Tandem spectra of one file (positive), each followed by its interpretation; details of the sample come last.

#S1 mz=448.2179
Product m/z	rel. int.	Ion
87.042	11
89.060	42	C4H9O2+
133.085	100	C6H13O3+
177.113	39	C8H17O4+
193.049	46	C10H9O4+
219.122	16	C10H19O5+
221.138	37	C10H21O5+
237.078	23
431.194	26	C20H31O10+ loss of NH3
432.190	11	C19H30NO10+ loss of CH4
Ion formula probably C20H34NO10+. Confidence 0.64. Eluted at 3.4 min.

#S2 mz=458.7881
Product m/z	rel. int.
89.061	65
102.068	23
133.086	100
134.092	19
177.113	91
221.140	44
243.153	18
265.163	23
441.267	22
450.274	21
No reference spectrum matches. Formula: undetermined. Low-mass fragments fit 89.061 C4H9O2+. Eluted at 3.4 min.

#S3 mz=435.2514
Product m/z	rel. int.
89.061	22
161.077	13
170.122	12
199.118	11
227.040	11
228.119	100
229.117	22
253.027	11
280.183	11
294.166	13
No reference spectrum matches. Formula: undetermined. Low-mass fragments fit 89.061 C4H9O2+. Eluted at 3.4 min.

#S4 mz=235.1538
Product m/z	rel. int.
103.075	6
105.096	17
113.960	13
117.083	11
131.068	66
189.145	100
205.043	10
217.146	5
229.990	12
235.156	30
Ion formula C11H23O5+; adduct and structure open. A better scan would help confirm this. Eluted at 3.4 min.

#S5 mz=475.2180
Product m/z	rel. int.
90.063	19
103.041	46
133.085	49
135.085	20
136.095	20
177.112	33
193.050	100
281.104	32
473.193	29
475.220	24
Ion formula probably C22H35O11+. A better scan would help confirm this. Some main peaks are unassigned, so the spectrum may be mixed. Eluted at 3.4 min.

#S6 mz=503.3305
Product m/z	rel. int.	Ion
89.061	56
133.085	100
177.113	88
178.112	15
199.129	15
221.138	38
265.165	33	C12H25O6+
397.241	15
501.265	30
501.762	13
Ion formula probably C30H47O6+. The call may need more than this one scan. Confidence 0.62. Eluted at 3.4 min.
Candidates for C30H46O6 [M+H]+, with the chance of each: CC1(C)CCC2(C(=O)O)CCC3(C)C(=CCC4C(C)(CC(=O)O)C(C(C)(C)C(=O)O)CCC43C)C2C1 0.08; Medicagenic acid, CC1(C)CCC2(C(=O)O)CCC3(C)C(=CCC4C5(C)CC(O)C(O)C(C)(C(=O)O)C5CCC43C)C2C1 0.04; none of these 0.88

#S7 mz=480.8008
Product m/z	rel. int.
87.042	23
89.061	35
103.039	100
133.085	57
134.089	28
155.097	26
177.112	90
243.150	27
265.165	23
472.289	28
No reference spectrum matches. Formula: undetermined. Low-mass fragments fit 89.061 C4H9O2+. Eluted at 3.4 min.

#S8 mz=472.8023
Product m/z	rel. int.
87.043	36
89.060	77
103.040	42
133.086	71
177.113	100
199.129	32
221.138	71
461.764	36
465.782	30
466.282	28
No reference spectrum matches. Formula: undetermined. Low-mass fragments fit 89.060 C4H9O2+, 87.043 C4H7O2+. Eluted at 3.4 min.

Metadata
Organism or sample type: Homo sapiens
Acquired on: maXis
Preparation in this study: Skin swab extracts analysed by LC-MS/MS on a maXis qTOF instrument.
Sample: material: skin swab extract
Dataset: skin swabs
Tags: skin swabs, lesions
Accession: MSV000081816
